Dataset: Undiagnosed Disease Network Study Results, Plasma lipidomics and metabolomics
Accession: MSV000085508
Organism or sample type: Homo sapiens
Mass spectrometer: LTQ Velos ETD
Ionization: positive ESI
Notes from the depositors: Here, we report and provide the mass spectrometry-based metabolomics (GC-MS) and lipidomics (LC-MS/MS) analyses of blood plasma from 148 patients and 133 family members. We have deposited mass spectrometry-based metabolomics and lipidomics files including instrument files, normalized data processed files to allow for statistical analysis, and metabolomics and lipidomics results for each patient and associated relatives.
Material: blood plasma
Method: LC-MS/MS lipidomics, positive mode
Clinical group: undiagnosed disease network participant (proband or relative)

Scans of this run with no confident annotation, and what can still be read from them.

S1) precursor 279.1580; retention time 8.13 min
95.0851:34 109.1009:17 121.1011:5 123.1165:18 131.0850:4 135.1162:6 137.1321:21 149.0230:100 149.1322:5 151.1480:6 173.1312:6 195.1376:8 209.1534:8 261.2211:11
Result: C16H23O4+; most likely C16H22O4 as [M+H]+. No structure assigned. Class: Benzene and substituted derivatives. Confidence 0.98.
Peaks:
95.0851: C7H11+ loss of C9H12O4
109.1009: C8H13+ loss of C8H10O4
121.1011: C9H13+ loss of C7H10O4
123.1165: C9H15+ loss of C7H8O4
131.0850: C10H11+ loss of C6H12O4
135.1162: C10H15+ loss of C6H8O4
137.1321: C10H17+ loss of C6H6O4
149.0230: C8H5O3+ loss of C8H18O
149.1322: C11H17+ loss of C5H6O4
151.1480: C11H19+ loss of C5H4O4
173.1312: C13H17+ loss of C3H6O4
195.1376: C12H19O2+ loss of C4H4O2
209.1534: C13H21O2+ loss of C3H2O2
Chance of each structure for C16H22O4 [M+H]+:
Dibutyl phthalate, CCCCOC(=O)c1ccccc1C(=O)OCCCC, p=0.30
Diisobutyl phthalate, CC(C)COC(=O)c1ccccc1C(=O)OCC(C)C, p=0.10
MEHP, CCCCC(CC)COC(=O)c1ccccc1C(=O)O, p=0.04
not listed, p=0.56

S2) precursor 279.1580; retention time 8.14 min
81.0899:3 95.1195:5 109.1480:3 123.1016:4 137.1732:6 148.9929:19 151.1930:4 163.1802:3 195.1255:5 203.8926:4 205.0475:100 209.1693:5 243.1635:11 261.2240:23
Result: Ion formula C16H23O4+; adduct and structure open. A better scan would help confirm this. Much of the strong signal is not assigned to this ion.

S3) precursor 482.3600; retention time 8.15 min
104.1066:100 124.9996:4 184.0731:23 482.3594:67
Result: Likely the lipid LPC O-16:0 (C24H52NO6P, [M+H]+). Confidence 0.84.
Peaks:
104.1066: C5H14NO+
124.9996: C2H6O4P+
184.0731: C5H15NO4P+
482.3594: C24H53NO6P+ precursor

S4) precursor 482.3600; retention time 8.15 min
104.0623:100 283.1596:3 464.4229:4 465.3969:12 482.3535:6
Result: Likely the lipid LPC O-16:0 (C24H52NO6P, [M+H]+). A better scan would help confirm this. Confidence 0.78.

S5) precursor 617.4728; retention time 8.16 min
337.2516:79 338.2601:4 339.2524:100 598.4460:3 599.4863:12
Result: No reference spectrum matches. Candidate ion formulas, none certain: C38H65O6+ (score 0.09, explains 71%).

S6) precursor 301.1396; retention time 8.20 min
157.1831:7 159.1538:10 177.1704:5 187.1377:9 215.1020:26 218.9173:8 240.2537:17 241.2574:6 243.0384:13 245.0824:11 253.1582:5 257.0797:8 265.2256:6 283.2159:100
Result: Ion formula C16H22NaO4+; adduct and structure open. This ion alone may not settle the call.

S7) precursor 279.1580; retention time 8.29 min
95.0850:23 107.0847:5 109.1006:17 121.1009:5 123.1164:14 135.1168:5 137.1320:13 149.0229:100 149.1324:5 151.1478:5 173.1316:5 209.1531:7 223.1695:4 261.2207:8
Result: C16H23O4+; most likely C16H22O4 as [M+H]+. No structure assigned. Class: Benzene and substituted derivatives. Confidence 0.99.
Peaks:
95.0850: C7H11+ loss of C9H12O4
107.0847: C8H11+ loss of C8H12O4
109.1006: C8H13+ loss of C8H10O4
121.1009: C9H13+ loss of C7H10O4
123.1164: C9H15+ loss of C7H8O4
135.1168: C10H15+ loss of C6H8O4
137.1320: C10H17+ loss of C6H6O4
149.0229: C8H5O3+ loss of C8H18O
149.1324: C11H17+ loss of C5H6O4
151.1478: C11H19+ loss of C5H4O4
173.1316: C13H17+ loss of C3H6O4
209.1531: C13H21O2+ loss of C3H2O2
223.1695: C14H23O2+ loss of C2O2
Chance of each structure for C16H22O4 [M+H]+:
Dibutyl phthalate, CCCCOC(=O)c1ccccc1C(=O)OCCCC, p=0.30
Diisobutyl phthalate, CC(C)COC(=O)c1ccccc1C(=O)OCC(C)C, p=0.10
MEHP, CCCCC(CC)COC(=O)c1ccccc1C(=O)O, p=0.04
not listed, p=0.56

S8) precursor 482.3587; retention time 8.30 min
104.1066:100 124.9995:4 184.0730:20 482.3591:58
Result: Likely the lipid LPC O-16:0 (C24H52NO6P, [M+H]+). Confidence 0.84.
Peaks:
104.1066: C5H14NO+
184.0730: C5H15NO4P+
482.3591: C24H53NO6P+ precursor

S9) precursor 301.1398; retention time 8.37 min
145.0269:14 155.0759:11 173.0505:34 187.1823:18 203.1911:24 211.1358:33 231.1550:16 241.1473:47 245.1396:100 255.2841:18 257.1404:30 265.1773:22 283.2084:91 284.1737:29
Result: Ion formula probably C16H22NaO4+. This ion alone may not settle the call.

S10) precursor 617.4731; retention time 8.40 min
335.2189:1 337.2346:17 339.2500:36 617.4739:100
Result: Ion formula probably C36H66NaO6+. Confidence 0.68.
Peaks:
337.2346: C18H34NaO4+
339.2500: C18H36NaO4+
617.4739: C36H66NaO6+ precursor

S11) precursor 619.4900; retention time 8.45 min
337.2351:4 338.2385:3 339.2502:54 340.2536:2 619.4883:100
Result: Ion formula probably C36H68NaO6+. Confidence 0.61.
Peaks:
339.2502: C18H36NaO4+
619.4883: C36H68NaO6+ precursor

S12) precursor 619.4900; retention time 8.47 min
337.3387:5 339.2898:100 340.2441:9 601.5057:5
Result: Ion formula probably C36H68NaO6+. A better scan would help confirm this. Confidence 0.72.
Peaks:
339.2898: C21H39O3+

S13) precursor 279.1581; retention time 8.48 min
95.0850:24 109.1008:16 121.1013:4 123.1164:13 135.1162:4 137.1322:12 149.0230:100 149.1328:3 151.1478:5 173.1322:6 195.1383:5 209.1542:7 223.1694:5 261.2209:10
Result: C16H23O4+; most likely C16H22O4 as [M+H]+. No structure assigned. Class: Benzene and substituted derivatives. Confidence 0.99.
Peaks:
95.0850: C7H11+ loss of C9H12O4
109.1008: C8H13+ loss of C8H10O4
123.1164: C9H15+ loss of C7H8O4
135.1162: C10H15+ loss of C6H8O4
137.1322: C10H17+ loss of C6H6O4
149.0230: C8H5O3+ loss of C8H18O
151.1478: C11H19+ loss of C5H4O4
173.1322: C13H17+ loss of C3H6O4
195.1383: C12H19O2+ loss of C4H4O2
223.1694: C14H23O2+ loss of C2O2
Chance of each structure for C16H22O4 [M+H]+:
Dibutyl phthalate, CCCCOC(=O)c1ccccc1C(=O)OCCCC, p=0.30
Diisobutyl phthalate, CC(C)COC(=O)c1ccccc1C(=O)OCC(C)C, p=0.10
MEHP, CCCCC(CC)COC(=O)c1ccccc1C(=O)O, p=0.04
not listed, p=0.56

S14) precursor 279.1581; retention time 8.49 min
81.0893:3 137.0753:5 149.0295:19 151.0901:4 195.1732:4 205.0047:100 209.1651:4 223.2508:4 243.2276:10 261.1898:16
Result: Ion formula C16H23O4+; adduct and structure open. A better scan would help confirm this. Much of the strong signal is not assigned to this ion.

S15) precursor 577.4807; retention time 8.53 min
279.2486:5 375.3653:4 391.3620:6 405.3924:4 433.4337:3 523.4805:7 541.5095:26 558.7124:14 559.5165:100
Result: Ion formula C36H65O5+; adduct and structure open. A better scan would help confirm this. Much of the strong signal is not assigned to this ion.

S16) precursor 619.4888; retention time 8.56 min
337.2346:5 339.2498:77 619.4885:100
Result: Ion formula probably C36H68NaO6+. Confidence 0.61.
Peaks:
337.2346: C18H34NaO4+
339.2498: C18H36NaO4+
619.4885: C36H68NaO6+ precursor

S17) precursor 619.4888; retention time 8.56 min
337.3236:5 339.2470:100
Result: Ion formula probably C36H68NaO6+. A better scan would help confirm this. Much of the strong signal is not assigned to this ion.

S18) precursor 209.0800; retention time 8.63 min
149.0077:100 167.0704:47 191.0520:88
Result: C11H13O4+; most likely C11H12O4 as [M+H]+. No structure assigned. Much of the strong signal is not assigned to this ion.

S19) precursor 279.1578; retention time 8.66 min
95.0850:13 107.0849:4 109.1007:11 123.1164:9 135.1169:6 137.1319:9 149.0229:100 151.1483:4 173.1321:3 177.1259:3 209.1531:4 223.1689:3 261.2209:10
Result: C16H23O4+; most likely C16H22O4 as [M+H]+. No structure assigned. Class: Benzene and substituted derivatives. Confidence 0.94.
Peaks:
95.0850: C7H11+ loss of C9H12O4
109.1007: C8H13+ loss of C8H10O4
123.1164: C9H15+ loss of C7H8O4
135.1169: C10H15+ loss of C6H8O4
137.1319: C10H17+ loss of C6H6O4
149.0229: C8H5O3+ loss of C8H18O
209.1531: C13H21O2+ loss of C3H2O2
Chance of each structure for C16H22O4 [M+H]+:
Dibutyl phthalate, CCCCOC(=O)c1ccccc1C(=O)OCCCC, p=0.30
Diisobutyl phthalate, CC(C)COC(=O)c1ccccc1C(=O)OCC(C)C, p=0.07
MEHP, CCCCC(CC)COC(=O)c1ccccc1C(=O)O, p=0.05
not listed, p=0.58

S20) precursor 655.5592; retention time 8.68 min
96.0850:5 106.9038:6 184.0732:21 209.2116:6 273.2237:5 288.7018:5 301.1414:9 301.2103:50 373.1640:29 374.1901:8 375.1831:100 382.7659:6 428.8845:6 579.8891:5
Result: Ion formula probably C38H75N2O6+. A better scan would help confirm this.

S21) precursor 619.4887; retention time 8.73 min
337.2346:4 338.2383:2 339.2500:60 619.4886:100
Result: Ion formula probably C36H68NaO6+. Confidence 0.61.
Peaks:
337.2346: C18H34NaO4+
339.2500: C18H36NaO4+
619.4886: C36H68NaO6+ precursor

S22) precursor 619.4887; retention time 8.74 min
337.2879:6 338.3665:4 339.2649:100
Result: Ion formula probably C36H68NaO6+. A better scan would help confirm this. Confidence 0.82.
Peaks:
337.2879: C25H37+

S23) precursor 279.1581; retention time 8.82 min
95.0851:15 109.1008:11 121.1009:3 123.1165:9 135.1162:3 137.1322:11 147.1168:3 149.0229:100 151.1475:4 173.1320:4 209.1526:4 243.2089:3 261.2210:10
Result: C16H23O4+; most likely C16H22O4 as [M+H]+. No structure assigned. Class: Benzene and substituted derivatives. Confidence 0.95.
Peaks:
95.0851: C7H11+ loss of C9H12O4
109.1008: C8H13+ loss of C8H10O4
123.1165: C9H15+ loss of C7H8O4
137.1322: C10H17+ loss of C6H6O4
149.0229: C8H5O3+ loss of C8H18O
209.1526: C13H21O2+ loss of C3H2O2
Chance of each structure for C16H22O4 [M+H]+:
Dibutyl phthalate, CCCCOC(=O)c1ccccc1C(=O)OCCCC, p=0.30
Diisobutyl phthalate, CC(C)COC(=O)c1ccccc1C(=O)OCC(C)C, p=0.07
MEHP, CCCCC(CC)COC(=O)c1ccccc1C(=O)O, p=0.05
not listed, p=0.58

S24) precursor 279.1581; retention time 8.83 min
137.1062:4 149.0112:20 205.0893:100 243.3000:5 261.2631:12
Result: Ion formula C16H23O4+; adduct and structure open. A better scan would help confirm this. Much of the strong signal is not assigned to this ion.

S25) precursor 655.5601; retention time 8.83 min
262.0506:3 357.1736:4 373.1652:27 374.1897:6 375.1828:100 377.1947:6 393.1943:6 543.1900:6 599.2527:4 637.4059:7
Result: Ion formula probably C38H75N2O6+. A better scan would help confirm this.

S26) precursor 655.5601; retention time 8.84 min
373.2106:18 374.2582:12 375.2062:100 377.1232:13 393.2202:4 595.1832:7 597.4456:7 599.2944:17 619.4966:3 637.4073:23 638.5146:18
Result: Ion formula probably C38H75N2O6+. A better scan would help confirm this. Much of the strong signal is not assigned to this ion.

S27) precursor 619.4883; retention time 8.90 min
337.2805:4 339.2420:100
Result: Ion formula probably C36H68NaO6+. A better scan would help confirm this. Much of the strong signal is not assigned to this ion.

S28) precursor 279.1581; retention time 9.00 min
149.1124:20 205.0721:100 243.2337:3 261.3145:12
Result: Ion formula C16H23O4+; adduct and structure open. A better scan would help confirm this. Much of the strong signal is not assigned to this ion.

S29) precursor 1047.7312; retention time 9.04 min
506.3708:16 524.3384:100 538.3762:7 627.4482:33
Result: Ion formula C52H109N2O14P2+; adduct and structure open. A better scan would help confirm this. Much of the strong signal is not assigned to this ion.
